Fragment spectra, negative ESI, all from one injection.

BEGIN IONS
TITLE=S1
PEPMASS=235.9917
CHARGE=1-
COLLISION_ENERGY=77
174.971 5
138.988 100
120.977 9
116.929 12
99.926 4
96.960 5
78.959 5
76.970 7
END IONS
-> Likely inorganic or metal-containing ion. Estimated probability 0.80. Retention 7.7 min.

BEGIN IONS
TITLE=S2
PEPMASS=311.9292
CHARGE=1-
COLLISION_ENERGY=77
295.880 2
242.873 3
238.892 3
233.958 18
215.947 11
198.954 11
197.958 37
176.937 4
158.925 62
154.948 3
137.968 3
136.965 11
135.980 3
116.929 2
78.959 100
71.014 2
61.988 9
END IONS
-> Likely inorganic or metal-containing ion. Estimated probability 0.65. Retention 8.4 min.

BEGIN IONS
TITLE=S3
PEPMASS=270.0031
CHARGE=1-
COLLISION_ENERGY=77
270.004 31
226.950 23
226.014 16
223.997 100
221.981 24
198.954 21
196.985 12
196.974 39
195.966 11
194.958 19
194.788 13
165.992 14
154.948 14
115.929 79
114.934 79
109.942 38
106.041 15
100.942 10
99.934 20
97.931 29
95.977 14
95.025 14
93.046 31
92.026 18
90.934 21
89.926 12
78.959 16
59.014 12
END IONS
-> Likely inorganic or metal-containing ion. Estimated probability 0.65. Retention 8.7 min.

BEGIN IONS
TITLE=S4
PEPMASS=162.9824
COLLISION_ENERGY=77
132.078 3
118.993 100 C2F5- loss of CO2
43.042 3
END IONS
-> [M-H]- of C3HF5O2, probably PFPrA, O=C(O)C(F)(F)C(F)(F)F. Estimated probability 0.81. Retention 8.8 min.
Candidates for C3HF5O2 [M-H]-, with the chance of each: 0.81 PFPrA, O=C(O)C(F)(F)C(F)(F)F; 0.19 other

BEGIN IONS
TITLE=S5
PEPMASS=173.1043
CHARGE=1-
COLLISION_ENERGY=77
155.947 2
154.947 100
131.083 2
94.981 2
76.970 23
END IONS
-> C6H13N4O2-; most likely C6H14N4O2 as [M-H]-. No structure assigned. Some main peaks are unassigned, so the spectrum may be mixed. The spectrum may be mixed. Retention 9.1 min.

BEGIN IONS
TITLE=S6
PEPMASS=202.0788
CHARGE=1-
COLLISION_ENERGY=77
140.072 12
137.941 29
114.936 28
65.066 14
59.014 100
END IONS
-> By mass alone: 140.072 C7H10NO2-. Retention 9.8 min.

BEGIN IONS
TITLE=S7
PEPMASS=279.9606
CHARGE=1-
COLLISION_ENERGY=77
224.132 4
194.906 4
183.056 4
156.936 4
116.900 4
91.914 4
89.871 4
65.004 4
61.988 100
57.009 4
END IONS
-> Candidate ion formulas, none certain: C9H8Cl2NO3S-, score 0.10. Retention 10.5 min.

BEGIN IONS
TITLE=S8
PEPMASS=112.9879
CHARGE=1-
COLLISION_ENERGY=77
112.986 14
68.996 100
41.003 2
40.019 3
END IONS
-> C4HO4-; most likely C4H2O4 as [M-H]-. No structure assigned. Retention 10.6 min.

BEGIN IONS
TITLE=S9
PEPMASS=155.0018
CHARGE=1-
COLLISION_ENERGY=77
94.981 5 CH3O3S- loss of C2H4O2
76.970 31 CHO2S- loss of C2H6O3
59.014 100 C2H3O2- loss of CH4O3S
END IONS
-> Tentative composition C3H7O5S-. This spectrum alone may not be enough to confirm it. Estimated probability 0.84. Retention 11.2 min.
Candidates for C3H8O5S [M-H]-, with the chance of each: 0.45 LLQ, O=S(=O)(O)CC(O)CO; 0.03 2,2-dihydroxypropane-1-sulfonic acid, CC(O)(O)CS(=O)(=O)O; 0.52 other

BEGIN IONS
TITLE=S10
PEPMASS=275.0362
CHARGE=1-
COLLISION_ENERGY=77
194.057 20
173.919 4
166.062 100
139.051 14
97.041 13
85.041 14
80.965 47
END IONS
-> By mass alone: 139.051 C6H7N2O2-, 97.041 C4H5N2O-, 85.041 C3H5N2O-. Retention 11.4 min.

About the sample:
Organism: Mus musculus
Acquired on: Thermo orbitrap exploris 240
Study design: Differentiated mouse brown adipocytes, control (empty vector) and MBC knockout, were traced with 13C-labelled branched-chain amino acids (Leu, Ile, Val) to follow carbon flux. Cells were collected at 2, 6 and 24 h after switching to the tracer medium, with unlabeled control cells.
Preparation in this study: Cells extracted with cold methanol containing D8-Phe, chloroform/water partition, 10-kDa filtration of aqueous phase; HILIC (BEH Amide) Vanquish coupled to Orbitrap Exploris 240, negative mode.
Treatment: unlabeled BCAA
Material: differentiated brown adipocytes
Genotype: control (empty vector)
Sample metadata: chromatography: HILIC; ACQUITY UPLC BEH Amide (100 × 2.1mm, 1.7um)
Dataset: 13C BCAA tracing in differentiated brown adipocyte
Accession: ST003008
